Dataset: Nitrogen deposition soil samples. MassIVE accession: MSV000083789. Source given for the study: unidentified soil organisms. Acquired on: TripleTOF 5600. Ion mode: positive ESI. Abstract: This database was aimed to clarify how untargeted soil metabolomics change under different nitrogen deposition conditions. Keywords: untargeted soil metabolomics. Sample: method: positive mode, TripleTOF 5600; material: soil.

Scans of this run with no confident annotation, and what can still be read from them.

{"Spectrum": 1, "PrecursorMz": 581.5625, "RtSec": 523, "mzs": [563.382, 326.308, 326.288, 326.271, 326.232, 177.055, 135.124, 62.065], "intensities": [4, 100, 23, 9, 9, 13, 3, 11], "annotation": ["", "C20H40NO2+", "", "C19H36NO3+", "", "", "", ""]}
Result: Best ion formula, uncertain: C36H73N2O3+. Another ion of the same compound would help confirm this. Estimated probability 0.90.

{"Spectrum": 2, "PrecursorMz": 637.3040, "RtSec": 525, "mzs": [637.302, 605.274, 573.250, 545.254, 535.275, 282.278, 265.255, 247.240, 135.117, 121.103], "intensities": [100, 51, 20, 68, 5, 18, 6, 8, 5, 5], "annotation": ["precursor", "C36H37N4O5+ (loss of CH4O)", "C35H33N4O4+ (loss of C2H8O2)", "C34H33N4O3+ (loss of C3H8O3)", "C33H35N4O3+ (loss of C4H6O3)", "", "", "", "C10H15+", "C9H13+"]}
Result: Best ion formula, uncertain: C37H41N4O6+. Class: Tetrapyrroles and derivatives. Estimated probability 0.60.
Chance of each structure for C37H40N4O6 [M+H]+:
  C=Cc1c(C)c2cc3nc(c(CC(=O)OC)c4nc(cc5[nH]c(cc1[nH]2)c(C)c5CC)C(C)=C4C(=O)OC)C(=CCC(=O)OC)C3C (0.20)
  C=Cc1c(C)c2cc3[nH]c(cc4nc(c(CC(=O)OC)c5nc(cc1[nH]2)C(C)=C5C(=O)OC)C(CCC(=O)OC)C4C)c(C)c3C=C (0.15)
  C=Cc1c2[nH]c(c1C)C=C1NC(=C3c4[nH]c(c(C)c4C(=O)C3C(=O)OC)C=c3[nH]c(c(C=O)c3CC)=C2)C(CCC(=O)OCC)C1C (0.10)
  something else (0.55)

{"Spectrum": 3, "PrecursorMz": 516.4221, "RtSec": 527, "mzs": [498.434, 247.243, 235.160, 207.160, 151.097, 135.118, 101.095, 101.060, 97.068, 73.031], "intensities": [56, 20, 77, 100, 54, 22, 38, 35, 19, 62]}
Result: Low-mass fragments fit 135.118 C10H15+. Formula: undetermined. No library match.
